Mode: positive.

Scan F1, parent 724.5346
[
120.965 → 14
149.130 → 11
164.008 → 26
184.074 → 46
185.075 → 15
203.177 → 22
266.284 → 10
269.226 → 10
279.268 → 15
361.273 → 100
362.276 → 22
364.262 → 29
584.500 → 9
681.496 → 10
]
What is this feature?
C41H75NO7P+; most likely C41H74NO7P as [M+H]+. No structure assigned. Class: Glycerophospholipids. Confidence 0.95. tR 38.6 min.
Annotated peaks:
m/z 203.177 C15H23+
m/z 266.284 C18H36N+
m/z 269.226 C20H29+
m/z 279.268 C19H35O+
m/z 361.273 C23H37O3+

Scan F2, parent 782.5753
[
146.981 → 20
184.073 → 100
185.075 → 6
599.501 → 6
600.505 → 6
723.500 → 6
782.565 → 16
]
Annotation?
Ion formula probably C42H82NNaO8P+. Class: Glycerophospholipids. This scan alone may not settle the call. Confidence 0.88. tR 38.8 min.
Annotated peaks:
m/z 146.981 C2H5NaO4P+
m/z 723.500 C39H73NaO8P+ loss of C3H9N
m/z 782.565 C42H82NNaO8P+ (precursor)

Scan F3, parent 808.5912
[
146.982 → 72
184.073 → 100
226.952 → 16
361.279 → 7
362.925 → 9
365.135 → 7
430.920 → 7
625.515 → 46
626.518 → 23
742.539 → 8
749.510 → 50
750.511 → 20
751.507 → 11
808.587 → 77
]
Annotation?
C46H83NO8P+; most likely C46H82NO8P as [M+H]+. No structure assigned. Confidence 0.75. tR 38.8 min.
Annotated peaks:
m/z 146.982 C4H4O4P+
m/z 184.073 C5H15NO4P+
m/z 742.539 C41H77NO8P+ loss of C5H6
m/z 749.510 C43H74O8P+ loss of C3H9N
m/z 808.587 C46H83NO8P+ (precursor)

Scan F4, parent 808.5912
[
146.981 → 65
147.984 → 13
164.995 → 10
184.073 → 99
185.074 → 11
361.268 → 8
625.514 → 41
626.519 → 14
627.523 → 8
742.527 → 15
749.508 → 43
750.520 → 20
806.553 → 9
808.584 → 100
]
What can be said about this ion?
Ion formula probably C46H83NO8P+. This scan alone may not settle the call. Confidence 0.73. tR 38.8 min.
Annotated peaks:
m/z 164.995 C4H6O5P+
m/z 749.508 C43H74O8P+ loss of C3H9N
m/z 808.584 C46H83NO8P+ (precursor)

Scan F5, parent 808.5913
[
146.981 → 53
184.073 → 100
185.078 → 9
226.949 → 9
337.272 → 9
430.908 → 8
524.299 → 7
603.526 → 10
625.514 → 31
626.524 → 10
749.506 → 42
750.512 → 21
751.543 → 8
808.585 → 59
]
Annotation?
Likely the lipid PC 38:5 (C46H82NO8P, [M+H]+). Confidence 0.75. tR 38.8 min.
Annotated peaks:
m/z 337.272 C21H37O3+
m/z 749.506 C43H74O8P+ loss of C3H9N

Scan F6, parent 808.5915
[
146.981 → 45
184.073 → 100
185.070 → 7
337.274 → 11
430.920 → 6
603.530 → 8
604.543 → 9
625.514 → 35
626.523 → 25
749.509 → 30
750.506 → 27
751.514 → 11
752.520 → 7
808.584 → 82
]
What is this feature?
Likely the lipid PC 38:5 (C46H82NO8P, [M+H]+). Confidence 0.75. tR 38.9 min.
Annotated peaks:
m/z 184.073 C5H15NO4P+
m/z 337.274 C21H37O3+
m/z 749.509 C43H74O8P+ loss of C3H9N
m/z 750.506 C42H73NO8P+ loss of C4H10
m/z 752.520 C42H75NO8P+ loss of C4H8
m/z 808.584 C46H83NO8P+ (precursor)

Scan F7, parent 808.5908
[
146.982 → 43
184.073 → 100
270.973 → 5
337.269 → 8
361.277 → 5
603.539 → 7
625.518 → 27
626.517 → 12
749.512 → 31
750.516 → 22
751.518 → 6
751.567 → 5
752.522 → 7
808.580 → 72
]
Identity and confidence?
Tentatively the lipid PC 38:5 (C46H82NO8P, [M+H]+). This scan alone may not settle the call. Confidence 0.68. tR 38.9 min.
Annotated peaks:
m/z 146.982 C4H4O4P+
m/z 337.269 C21H37O3+
m/z 749.512 C43H74O8P+ loss of C3H9N
m/z 751.567 C44H80O7P+ loss of C2H3NO
m/z 808.580 C46H83NO8P+ (precursor)

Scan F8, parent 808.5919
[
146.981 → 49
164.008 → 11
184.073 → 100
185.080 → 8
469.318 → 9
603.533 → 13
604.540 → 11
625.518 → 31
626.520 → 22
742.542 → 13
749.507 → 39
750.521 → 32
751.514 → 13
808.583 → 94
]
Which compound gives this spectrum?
C46H83NO8P+; most likely C46H82NO8P as [M+H]+. No structure assigned. Class: Glycerophospholipids. Confidence 0.75. tR 39.0 min.
Annotated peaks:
m/z 184.073 C5H15NO4P+
m/z 185.080 C9H13O4+
m/z 603.533 C39H71O4+
m/z 626.520 C37H73NO4P+
m/z 742.542 C41H77NO8P+ loss of C5H6
m/z 749.507 C43H74O8P+ loss of C3H9N
m/z 808.583 C46H83NO8P+ (precursor)

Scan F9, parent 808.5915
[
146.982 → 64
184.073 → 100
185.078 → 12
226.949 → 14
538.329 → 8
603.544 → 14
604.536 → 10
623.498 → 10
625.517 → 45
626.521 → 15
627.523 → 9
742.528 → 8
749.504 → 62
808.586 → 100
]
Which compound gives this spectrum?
Likely the lipid PC 38:5 (C46H82NO8P, [M+H]+). Confidence 0.75. tR 39.1 min.
Annotated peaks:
m/z 184.073 C5H15NO4P+
m/z 538.329 C29H49NO6P+
m/z 604.536 C35H75NO4P+
m/z 749.504 C43H74O8P+ loss of C3H9N

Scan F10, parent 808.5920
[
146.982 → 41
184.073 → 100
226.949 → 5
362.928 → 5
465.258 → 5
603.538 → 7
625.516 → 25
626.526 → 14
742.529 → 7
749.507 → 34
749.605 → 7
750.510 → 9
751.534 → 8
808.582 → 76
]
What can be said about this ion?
Tentatively the lipid PC 38:5 (C46H82NO8P, [M+H]+). This scan alone may not settle the call. Confidence 0.69. tR 39.1 min.
Annotated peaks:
m/z 146.982 C4H4O4P+
m/z 465.258 C22H42O8P+
m/z 603.538 C39H71O4+
m/z 742.529 C41H77NO8P+ loss of C5H6
m/z 749.507 C43H74O8P+ loss of C3H9N
m/z 808.582 C46H83NO8P+ (precursor)

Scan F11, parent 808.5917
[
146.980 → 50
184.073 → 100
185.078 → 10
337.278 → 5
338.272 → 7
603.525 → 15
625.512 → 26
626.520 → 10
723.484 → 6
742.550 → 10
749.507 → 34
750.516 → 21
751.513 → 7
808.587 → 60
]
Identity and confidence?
C46H83NO8P+; most likely C46H82NO8P as [M+H]+. No structure assigned. Confidence 0.75. tR 39.2 min.
Annotated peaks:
m/z 742.550 C45H77NO5P+ loss of CH6O3
m/z 749.507 C43H74O8P+ loss of C3H9N
m/z 808.587 C46H83NO8P+ (precursor)

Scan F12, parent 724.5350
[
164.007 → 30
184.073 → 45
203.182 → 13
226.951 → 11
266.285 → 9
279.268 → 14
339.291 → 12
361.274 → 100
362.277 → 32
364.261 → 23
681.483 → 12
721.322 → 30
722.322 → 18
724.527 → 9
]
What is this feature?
C41H75NO7P+; most likely C41H74NO7P as [M+H]+. No structure assigned. Confidence 0.95. tR 39.2 min.
Annotated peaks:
m/z 184.073 C5H15NO4P+
m/z 266.285 C18H36N+
m/z 279.268 C19H35O+
m/z 361.274 C23H37O3+
m/z 681.483 C39H70O7P+ loss of C2H5N
m/z 724.527 C41H75NO7P+ (precursor)

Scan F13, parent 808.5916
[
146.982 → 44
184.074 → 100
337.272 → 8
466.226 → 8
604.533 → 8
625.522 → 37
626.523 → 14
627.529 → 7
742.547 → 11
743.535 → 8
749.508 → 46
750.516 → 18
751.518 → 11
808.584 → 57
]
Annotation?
Likely the lipid PC 38:5 (C46H82NO8P, [M+H]+). Confidence 0.75. tR 39.2 min.
Annotated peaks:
m/z 146.982 C4H4O4P+
m/z 337.272 C21H37O3+
m/z 742.547 C45H77NO5P+ loss of CH6O3
m/z 749.508 C43H74O8P+ loss of C3H9N
m/z 751.518 C43H76O8P+ loss of C3H7N
m/z 808.584 C46H83NO8P+ (precursor)

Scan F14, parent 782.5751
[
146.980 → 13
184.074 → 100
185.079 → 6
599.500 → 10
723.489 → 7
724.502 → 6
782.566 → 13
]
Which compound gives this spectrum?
Ion formula probably C42H82NNaO8P+. This scan alone may not settle the call. Confidence 0.73. tR 39.2 min.
Annotated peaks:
m/z 146.980 C2H5NaO4P+
m/z 723.489 C39H73NaO8P+ loss of C3H9N
m/z 782.566 C42H82NNaO8P+ (precursor)

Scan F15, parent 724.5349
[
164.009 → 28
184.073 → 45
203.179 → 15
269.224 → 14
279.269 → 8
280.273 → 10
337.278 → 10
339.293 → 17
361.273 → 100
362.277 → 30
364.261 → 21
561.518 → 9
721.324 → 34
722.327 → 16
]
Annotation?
C41H75NO7P+; most likely C41H74NO7P as [M+H]+. No structure assigned. Confidence 0.95. tR 39.2 min.
Annotated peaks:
m/z 164.009 C4H7NO4P+
m/z 203.179 C15H23+
m/z 269.224 C20H29+
m/z 279.269 C19H35O+
m/z 361.273 C23H37O3+

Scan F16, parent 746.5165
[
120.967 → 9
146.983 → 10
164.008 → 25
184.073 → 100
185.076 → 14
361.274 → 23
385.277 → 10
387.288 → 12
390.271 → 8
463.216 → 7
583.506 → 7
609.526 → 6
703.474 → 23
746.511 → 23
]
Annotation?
Ion formula probably C41H74NNaO7P+. This ion alone may not settle the call. Confidence 0.76. tR 39.4 min.
Annotated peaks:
m/z 120.967 C2H2O4P+
m/z 463.216 C23H37NaO6P+
m/z 746.511 C41H74NNaO7P+ (precursor)

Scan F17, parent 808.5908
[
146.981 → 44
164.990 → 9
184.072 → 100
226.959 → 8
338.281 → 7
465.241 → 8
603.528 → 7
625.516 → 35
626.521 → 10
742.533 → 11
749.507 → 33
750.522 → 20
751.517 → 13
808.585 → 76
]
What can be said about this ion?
Tentatively the lipid PC 38:5 (C46H82NO8P, [M+H]+). Confidence 0.58. tR 39.5 min.
Annotated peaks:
m/z 184.072 C5H15NO4P+
m/z 742.533 C41H77NO8P+ loss of C5H6
m/z 749.507 C43H74O8P+ loss of C3H9N
m/z 751.517 C43H76O8P+ loss of C3H7N
m/z 808.585 C46H83NO8P+ (precursor)

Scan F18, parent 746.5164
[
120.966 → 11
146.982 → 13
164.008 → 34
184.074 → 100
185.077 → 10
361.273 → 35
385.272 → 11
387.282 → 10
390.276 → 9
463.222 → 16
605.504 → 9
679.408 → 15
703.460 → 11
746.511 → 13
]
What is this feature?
Ion formula probably C41H74NNaO7P+. Class: Glycerophospholipids. This ion alone may not settle the call. Confidence 0.85. tR 39.6 min.
Annotated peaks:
m/z 463.222 C23H37NaO6P+
m/z 703.460 C39H69NaO7P+ loss of C2H5N
m/z 746.511 C41H74NNaO7P+ (precursor)

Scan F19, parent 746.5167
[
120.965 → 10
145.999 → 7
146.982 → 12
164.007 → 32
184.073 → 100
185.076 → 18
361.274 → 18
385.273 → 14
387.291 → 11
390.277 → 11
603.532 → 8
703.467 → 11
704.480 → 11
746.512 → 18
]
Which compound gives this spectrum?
Ion formula probably C41H74NNaO7P+. This ion alone may not settle the call. Confidence 0.87. tR 39.6 min.
Annotated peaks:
m/z 146.982 C2H5NaO4P+
m/z 164.007 C2H8NNaO4P+
m/z 703.467 C39H69NaO7P+ loss of C2H5N
m/z 746.512 C41H74NNaO7P+ (precursor)

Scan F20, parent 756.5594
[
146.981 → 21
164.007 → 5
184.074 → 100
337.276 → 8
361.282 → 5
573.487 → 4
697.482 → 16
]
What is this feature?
Likely the lipid PC 34:3 (C42H78NO8P, [M+H]+). Confidence 0.76. tR 39.7 min.
Annotated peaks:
m/z 573.487 C37H65O4+
m/z 697.482 C39H70O8P+ loss of C3H9N

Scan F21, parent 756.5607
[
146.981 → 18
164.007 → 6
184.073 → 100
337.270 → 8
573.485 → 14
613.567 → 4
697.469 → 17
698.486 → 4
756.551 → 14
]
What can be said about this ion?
Tentatively the lipid PC 34:3 (C42H78NO8P, [M+H]+). This scan alone may not settle the call. Confidence 0.53. tR 39.7 min.
Annotated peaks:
m/z 337.270 C21H37O3+
m/z 573.485 C37H65O4+
m/z 756.551 C42H79NO8P+ (precursor)

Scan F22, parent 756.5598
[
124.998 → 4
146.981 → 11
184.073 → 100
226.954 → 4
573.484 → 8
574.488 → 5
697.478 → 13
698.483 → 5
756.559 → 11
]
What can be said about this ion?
Tentatively the lipid PC 34:3 (C42H78NO8P, [M+H]+). This scan alone may not settle the call. Confidence 0.66. tR 39.7 min.
Annotated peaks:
m/z 124.998 C2H6O4P+
m/z 184.073 C5H15NO4P+
m/z 574.488 C33H69NO4P+
m/z 697.478 C39H70O8P+ loss of C3H9N
m/z 756.559 C42H79NO8P+ (precursor)

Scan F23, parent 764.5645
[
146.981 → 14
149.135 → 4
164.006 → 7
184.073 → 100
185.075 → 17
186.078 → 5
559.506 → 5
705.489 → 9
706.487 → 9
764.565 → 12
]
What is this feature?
Ion formula probably C42H80NNaO7P+. This ion alone may not settle the call. Confidence 0.54. tR 39.7 min.
Annotated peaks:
m/z 146.981 C2H5NaO4P+
m/z 164.006 C2H8NNaO4P+
m/z 705.489 C39H71NaO7P+ loss of C3H9N

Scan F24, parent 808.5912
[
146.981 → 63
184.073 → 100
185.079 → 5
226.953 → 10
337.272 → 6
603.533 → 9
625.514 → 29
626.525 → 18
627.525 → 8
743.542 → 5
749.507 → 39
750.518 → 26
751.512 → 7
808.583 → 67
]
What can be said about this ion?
Tentatively the lipid PC 38:5 (C46H82NO8P, [M+H]+). This scan alone may not settle the call. Confidence 0.65. tR 39.7 min.
Annotated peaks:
m/z 337.272 C21H37O3+
m/z 603.533 C39H71O4+
m/z 749.507 C43H74O8P+ loss of C3H9N
m/z 808.583 C46H83NO8P+ (precursor)

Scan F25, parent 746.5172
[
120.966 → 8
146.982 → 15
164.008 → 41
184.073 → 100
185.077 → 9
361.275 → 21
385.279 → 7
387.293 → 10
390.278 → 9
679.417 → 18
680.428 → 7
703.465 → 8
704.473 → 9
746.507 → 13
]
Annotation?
Ion formula probably C43H73NO7P+. This scan alone may not settle the call. Confidence 0.69. tR 39.7 min.
Annotated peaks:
m/z 146.982 C4H4O4P+
m/z 164.008 C4H7NO4P+
m/z 703.465 C41H68O7P+ loss of C2H5N
m/z 746.507 C43H73NO7P+ (precursor)

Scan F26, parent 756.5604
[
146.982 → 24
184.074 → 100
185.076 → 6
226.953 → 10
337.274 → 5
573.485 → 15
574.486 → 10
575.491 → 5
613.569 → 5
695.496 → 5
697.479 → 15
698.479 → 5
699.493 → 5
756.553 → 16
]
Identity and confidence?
Tentatively the lipid PC 34:3 (C42H78NO8P, [M+H]+). This scan alone may not settle the call. Confidence 0.64. tR 39.7 min.
Annotated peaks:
m/z 146.982 C4H4O4P+
m/z 337.274 C21H37O3+
m/z 573.485 C37H65O4+
m/z 695.496 C40H72O7P+ loss of C2H7NO
m/z 697.479 C39H70O8P+ loss of C3H9N
m/z 698.479 C38H69NO8P+ loss of C4H10
m/z 699.493 C39H72O8P+ loss of C3H7N
m/z 756.553 C42H79NO8P+ (precursor)

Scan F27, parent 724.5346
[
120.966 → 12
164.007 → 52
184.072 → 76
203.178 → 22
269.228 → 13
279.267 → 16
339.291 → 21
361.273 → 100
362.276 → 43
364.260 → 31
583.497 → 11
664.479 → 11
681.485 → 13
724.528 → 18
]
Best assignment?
C41H75NO7P+; most likely C41H74NO7P as [M+H]+. No structure assigned. Confidence 0.95. tR 39.8 min.
Annotated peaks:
m/z 184.072 C5H15NO4P+
m/z 203.178 C15H23+
m/z 269.228 C20H29+
m/z 279.267 C19H35O+
m/z 361.273 C23H37O3+
m/z 681.485 C39H70O7P+ loss of C2H5N
m/z 724.528 C41H75NO7P+ (precursor)

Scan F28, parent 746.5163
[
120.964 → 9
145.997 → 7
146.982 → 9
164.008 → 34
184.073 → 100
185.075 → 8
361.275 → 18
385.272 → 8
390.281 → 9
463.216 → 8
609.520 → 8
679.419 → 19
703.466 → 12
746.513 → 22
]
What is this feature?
Ion formula probably C41H74NNaO7P+. This ion alone may not settle the call. Confidence 0.86. tR 39.8 min.
Annotated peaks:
m/z 145.997 C2H6NNaO3P+
m/z 146.982 C2H5NaO4P+
m/z 164.008 C2H8NNaO4P+
m/z 361.275 C23H37O3+
m/z 463.216 C23H37NaO6P+
m/z 609.520 C39H70NaO3+
m/z 703.466 C39H69NaO7P+ loss of C2H5N
m/z 746.513 C41H74NNaO7P+ (precursor)

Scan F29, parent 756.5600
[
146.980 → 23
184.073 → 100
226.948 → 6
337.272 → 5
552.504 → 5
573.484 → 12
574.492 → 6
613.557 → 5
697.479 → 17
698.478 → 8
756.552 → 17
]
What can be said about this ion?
Tentatively the lipid PC 34:3 (C42H78NO8P, [M+H]+). This scan alone may not settle the call. Confidence 0.66. tR 39.8 min.
Annotated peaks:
m/z 337.272 C21H37O3+
m/z 613.557 C41H73O3+
m/z 697.479 C39H70O8P+ loss of C3H9N
m/z 698.478 C38H69NO8P+ loss of C4H10
m/z 756.552 C42H79NO8P+ (precursor)

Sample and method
Species: Homo sapiens
MS platform: maXis
This injection: clinical group: cystic fibrosis; material: sputum; method: maXis instrument, HPLC
Project: CF sputum HPLC CF v non-CF maxis
Repository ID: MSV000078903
